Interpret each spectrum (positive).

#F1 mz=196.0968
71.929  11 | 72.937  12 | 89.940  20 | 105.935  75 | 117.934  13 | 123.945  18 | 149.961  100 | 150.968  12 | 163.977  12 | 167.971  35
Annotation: Tentative composition C10H14NO3+. Some main peaks are unassigned, so the spectrum may be mixed.

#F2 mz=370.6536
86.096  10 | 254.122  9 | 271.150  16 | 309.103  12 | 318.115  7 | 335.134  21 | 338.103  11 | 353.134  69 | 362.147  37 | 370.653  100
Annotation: Fragments with one fitting formula: 86.096 C5H12N+. No formula scored well. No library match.

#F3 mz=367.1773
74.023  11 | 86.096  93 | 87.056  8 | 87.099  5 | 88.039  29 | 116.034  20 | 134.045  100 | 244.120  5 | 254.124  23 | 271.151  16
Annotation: Fragments with one fitting formula: 116.034 C4H6NO3+, 88.039 C3H6NO2+, 87.056 C3H7N2O+, 86.096 C5H12N+, 74.023 C2H4NO2+. No formula scored well. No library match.
